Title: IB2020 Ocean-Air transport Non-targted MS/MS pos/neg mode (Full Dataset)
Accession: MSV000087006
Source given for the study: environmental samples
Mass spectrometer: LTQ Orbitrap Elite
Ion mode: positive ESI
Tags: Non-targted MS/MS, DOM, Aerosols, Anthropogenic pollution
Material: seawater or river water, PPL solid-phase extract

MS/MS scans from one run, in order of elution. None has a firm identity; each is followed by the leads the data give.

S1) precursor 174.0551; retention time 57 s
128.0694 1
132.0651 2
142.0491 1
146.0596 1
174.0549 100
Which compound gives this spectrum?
The ion is C10H8NO2+. A better scan would help confirm this.

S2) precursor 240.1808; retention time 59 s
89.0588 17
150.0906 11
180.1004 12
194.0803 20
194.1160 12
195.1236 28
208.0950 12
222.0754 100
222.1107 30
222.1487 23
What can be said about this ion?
The ion is C10H26NO5+. A better scan would help confirm this.

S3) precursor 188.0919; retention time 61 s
84.0440 22 <C4H6NO+>
85.0279 11 <C4H5O2+>
128.0701 21 <C6H10NO2+ (C2H4O2 lost)>
140.0618 11
146.0806 12 <C6H12NO3+ (C2H2O lost)>
160.0751 16
164.9835 13
168.0567 25
170.0814 13 <C8H12NO3+ (H2O lost)>
188.0918 100 <C8H14NO4+ precursor>
Which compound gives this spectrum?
The ion is C8H14NO4+.

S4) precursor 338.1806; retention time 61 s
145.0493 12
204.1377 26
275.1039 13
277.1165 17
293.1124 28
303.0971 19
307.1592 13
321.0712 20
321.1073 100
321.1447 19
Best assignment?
The ion is C14H28NO8+. A better scan would help confirm this. Some main peaks are unassigned, so the spectrum may be mixed.

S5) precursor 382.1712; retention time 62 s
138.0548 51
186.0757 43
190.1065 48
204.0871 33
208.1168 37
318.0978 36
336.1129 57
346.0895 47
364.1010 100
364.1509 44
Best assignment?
Ion formula probably C15H28NO10+.

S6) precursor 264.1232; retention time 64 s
144.0650 15 <C6H10NO3+>
190.0706 3
218.0795 1 <C12H12NO3+ (C2H6O lost)>
218.1163 1 <C13H16NO2+ (CH2O2 lost)>
232.1158 1
236.0902 1 <C12H14NO4+ (C2H4 lost)>
246.0752 2
246.1119 4 <C14H16NO3+ (H2O lost)>
246.1487 1
264.1216 100 <C14H18NO4+ precursor>
Which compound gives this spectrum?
Likely formula C14H17NO4 ([M+H]+, ion C14H18NO4+).
Ranked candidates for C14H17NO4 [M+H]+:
- 2-morpholin-4-yl-4-oxo-4-phenylbutanoic acid, O=C(CC(C(=O)O)N1CCOCC1)c1ccccc1 (0.31)
- not listed (0.69)

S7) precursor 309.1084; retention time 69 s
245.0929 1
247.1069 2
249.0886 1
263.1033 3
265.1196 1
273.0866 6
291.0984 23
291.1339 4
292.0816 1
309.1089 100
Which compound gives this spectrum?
The ion is C14H17N2O6+. A better scan would help confirm this.

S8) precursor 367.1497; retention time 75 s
229.0966 12 <C13H13N2O2+>
230.0807 26 <C13H12NO3+>
247.1076 17 <C13H15N2O3+>
321.1063 15 <C15H17N2O6+ (C2H6O lost)>
331.0890 10
332.1122 14 <C17H18NO6+ (H2O + NH3 lost)>
349.1005 32
349.1381 19 <C17H21N2O6+ (H2O lost)>
350.1210 11
367.1485 100 <C17H23N2O7+ precursor>
Annotation?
The ion is C17H23N2O7+.

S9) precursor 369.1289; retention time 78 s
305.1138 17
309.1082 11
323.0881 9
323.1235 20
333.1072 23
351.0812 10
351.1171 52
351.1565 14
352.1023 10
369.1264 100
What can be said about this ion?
Mass differences fit NH3 to 352.1023, H2O to 351.1171, 2 H2O to 333.1072, CH2O2 to 323.1235. No formula scored well. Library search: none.

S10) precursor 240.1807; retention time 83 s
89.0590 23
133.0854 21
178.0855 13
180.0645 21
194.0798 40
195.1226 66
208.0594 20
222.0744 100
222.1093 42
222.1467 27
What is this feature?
The ion is C10H26NO5+. A better scan would help confirm this.

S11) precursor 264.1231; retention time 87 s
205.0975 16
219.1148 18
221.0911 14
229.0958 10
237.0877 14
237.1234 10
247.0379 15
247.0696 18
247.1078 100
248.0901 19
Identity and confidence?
Likely calcium adduct ion: CaC9H21N4ONa+.

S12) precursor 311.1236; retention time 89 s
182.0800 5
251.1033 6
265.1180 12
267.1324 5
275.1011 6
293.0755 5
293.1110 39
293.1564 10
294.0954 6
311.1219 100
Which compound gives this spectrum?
The ion is C14H19N2O6+.

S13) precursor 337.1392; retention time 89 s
275.1013 2 <C14H15N2O4+ (C2H6O2 lost)>
291.0959 7 <C14H15N2O5+ (C2H6O lost)>
291.1314 3
293.1489 2 <C15H21N2O4+ (CO2 lost)>
301.1161 4
309.1059 2
319.0905 9
319.1273 21 <C16H19N2O5+ (H2O lost)>
320.1083 3
337.1381 100 <C16H21N2O6+ precursor>
Identity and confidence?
Ion formula probably C16H21N2O6+.

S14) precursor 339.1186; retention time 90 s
275.1034 7
277.1179 5 <C14H17N2O4+ (CH2O3 lost)>
279.0965 6 <C13H15N2O5+ (C2H4O2 lost)>
293.1116 21 <C14H17N2O5+ (CH2O2 lost)>
303.0967 9 <C15H15N2O5+ (2 H2O lost)>
304.0805 5 <C15H14NO6+ (H2O + NH3 lost)>
321.1074 39 <C15H17N2O6+ (H2O lost)>
321.1441 20
322.0916 14 <C15H16NO7+ (NH3 lost)>
339.1178 100 <C15H19N2O7+ precursor>
Identity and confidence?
Likely formula C15H18N2O7 ([M+H]+, ion C15H19N2O7+).

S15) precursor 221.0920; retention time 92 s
130.0644 4
158.0594 9 <C10H8NO+ (CH5NO2 lost)>
165.0539 3
175.0859 100 <C10H11N2O+ (CH2O2 lost)>
179.1057 4
203.0825 2
204.0647 5 <C11H10NO3+ (NH3 lost)>
221.0925 49 <C11H13N2O3+ precursor>
Identity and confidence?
[M+H]+ of C11H12N2O3; best candidate, uncertain: Oxindolylalanine, NC(CC1C(=O)Nc2ccccc21)C(=O)O.
Ranked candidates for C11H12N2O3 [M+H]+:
- Oxindolylalanine, NC(CC1C(=O)Nc2ccccc21)C(=O)O (0.63)
- O=C(O)C1CC2c3ccccc3NOC2N1 (0.04)
- 2-(3-amino-2-oxo-3,4-dihydro-1H-quinolin-4-yl)acetic acid, NC1C(=O)Nc2ccccc2C1CC(=O)O (0.04)
- O=C(O)C1CC2(O)c3ccccc3NC2N1 (0.03)
- not listed (0.26)

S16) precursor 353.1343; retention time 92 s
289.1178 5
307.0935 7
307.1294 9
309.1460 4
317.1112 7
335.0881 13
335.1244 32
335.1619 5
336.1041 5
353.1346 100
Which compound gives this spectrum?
Ion formula probably C16H21N2O7+. A better scan would help confirm this.

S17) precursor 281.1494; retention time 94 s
149.0956 13 <C10H13O+>
151.0748 17 <C9H11O2+>
178.0856 16 <C10H12NO2+>
191.1063 17 <C12H15O2+ (C2H6N2O2 lost)>
224.0913 38 <C11H14NO4+ (C3H7N lost)>
236.0934 15
236.1273 100 <C13H18NO3+ (CH3NO lost)>
240.1229 16 <C12H18NO4+ (C2H3N lost)>
264.0846 19
264.1213 17 <C14H18NO4+ (NH3 lost)>
What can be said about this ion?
The ion is C14H21N2O4+. A better scan would help confirm this.

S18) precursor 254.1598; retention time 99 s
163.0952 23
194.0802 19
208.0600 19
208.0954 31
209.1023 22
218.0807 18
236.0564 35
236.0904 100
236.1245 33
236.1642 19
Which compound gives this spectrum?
The ion is C10H24NO6+. A better scan would help confirm this.

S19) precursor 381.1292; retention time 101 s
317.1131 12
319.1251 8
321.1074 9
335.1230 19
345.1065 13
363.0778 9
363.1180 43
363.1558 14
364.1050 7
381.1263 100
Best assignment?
Likely metal adduct ion.

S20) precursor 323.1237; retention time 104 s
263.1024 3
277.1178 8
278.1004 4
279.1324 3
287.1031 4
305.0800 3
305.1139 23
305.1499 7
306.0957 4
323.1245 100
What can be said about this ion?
The ion is C15H19N2O6+.

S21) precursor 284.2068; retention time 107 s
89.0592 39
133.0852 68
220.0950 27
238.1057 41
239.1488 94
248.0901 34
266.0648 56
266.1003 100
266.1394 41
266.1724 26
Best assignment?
Ion formula probably C12H30NO6+.

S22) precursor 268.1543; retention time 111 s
57.0331 10 <C3H5O+>
89.0592 59
101.0591 100 <C5H9O2+>
107.0696 15 <C4H11O3+>
119.0697 8 <C5H11O3+>
133.0854 23
145.0854 29 <C7H13O3+>
151.0959 17 <C6H15O4+>
163.0959 26 <C7H15O4+>
251.1048 8
Identity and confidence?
Ion formula probably C14H22NO4+.

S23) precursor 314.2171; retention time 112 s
89.0593 36 <C4H9O2+>
101.0592 78 <C5H9O2+>
133.0858 21 <C6H13O3+>
145.0852 39 <C7H13O3+>
151.0959 22 <C6H15O4+>
163.0959 28 <C7H15O4+>
269.1589 100 <C11H25O7+ (C2H7N lost)>
278.1009 18
296.0746 17
296.1120 50
Which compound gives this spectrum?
Likely formula C13H28O7 ([M+NH4]+, ion C13H32NO7+).

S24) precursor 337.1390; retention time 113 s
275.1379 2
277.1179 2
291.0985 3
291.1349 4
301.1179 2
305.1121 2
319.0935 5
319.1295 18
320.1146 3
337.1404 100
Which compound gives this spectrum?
Mass differences fit CH4O to 305.1121, 2 H2O to 301.1179. No formula scored well. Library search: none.

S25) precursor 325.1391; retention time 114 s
265.1183 3 <C13H17N2O4+ (C2H4O2 lost)>
275.1023 2 <C14H15N2O4+ (CH6O2 lost)>
279.0984 4
279.1324 5 <C14H19N2O4+ (CH2O2 lost)>
289.1177 5 <C15H17N2O4+ (2 H2O lost)>
293.1112 4
307.0924 8
307.1288 34 <C15H19N2O5+ (H2O lost)>
308.1119 4 <C15H18NO6+ (NH3 lost)>
325.1399 100 <C15H21N2O6+ precursor>
Annotation?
Likely formula C15H20N2O6 ([M+H]+, ion C15H21N2O6+).

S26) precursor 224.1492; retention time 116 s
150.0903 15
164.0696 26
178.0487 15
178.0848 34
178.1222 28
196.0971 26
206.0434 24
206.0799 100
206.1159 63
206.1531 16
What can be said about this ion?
No formula scored well. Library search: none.

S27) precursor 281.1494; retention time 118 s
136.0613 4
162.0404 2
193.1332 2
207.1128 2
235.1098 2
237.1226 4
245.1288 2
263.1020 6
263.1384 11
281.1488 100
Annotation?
The ion is C14H21N2O4+. A better scan would help confirm this.

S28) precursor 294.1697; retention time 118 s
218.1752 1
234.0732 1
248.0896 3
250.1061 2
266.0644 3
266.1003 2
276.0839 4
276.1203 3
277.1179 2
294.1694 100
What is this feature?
Ion formula probably C16H24NO4+. A better scan would help confirm this.

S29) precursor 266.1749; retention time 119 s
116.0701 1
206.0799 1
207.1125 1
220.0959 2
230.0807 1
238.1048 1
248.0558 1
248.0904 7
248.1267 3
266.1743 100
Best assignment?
Ion formula probably C15H24NO3+. A better scan would help confirm this.

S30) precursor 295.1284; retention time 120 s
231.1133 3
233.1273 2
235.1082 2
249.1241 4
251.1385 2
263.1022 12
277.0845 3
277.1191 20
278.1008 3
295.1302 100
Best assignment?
Mass differences fit NH3 to 278.1008, CH4O to 263.1022, CO2 to 251.1385. No formula scored well. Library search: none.

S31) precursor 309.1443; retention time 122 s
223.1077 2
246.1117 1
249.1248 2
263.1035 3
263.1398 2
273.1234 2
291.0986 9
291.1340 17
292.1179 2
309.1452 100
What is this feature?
The ion is C15H21N2O5+.

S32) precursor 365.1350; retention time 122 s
267.1782 7
305.1109 5
319.1274 10 <C16H19N2O5+ (CH2O2 lost)>
321.1423 5
329.1106 6
347.0840 7
347.1221 29 <C17H19N2O6+ (H2O lost)>
347.1593 7
348.1065 5 <C17H18NO7+ (NH3 lost)>
365.1321 100 <C17H21N2O7+ precursor>
Annotation?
Ion formula probably C17H21N2O7+. A better scan would help confirm this.

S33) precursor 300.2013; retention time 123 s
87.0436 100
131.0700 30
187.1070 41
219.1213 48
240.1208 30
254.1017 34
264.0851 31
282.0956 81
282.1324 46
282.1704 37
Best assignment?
Ion formula probably C12H30NO7+. A better scan would help confirm this.

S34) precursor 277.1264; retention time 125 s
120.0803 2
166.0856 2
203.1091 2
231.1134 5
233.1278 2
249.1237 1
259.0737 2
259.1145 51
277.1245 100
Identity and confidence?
Mass differences fit H2O to 259.1145. Tentative formulas, best first: C16H21O2S+, score 0.24. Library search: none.
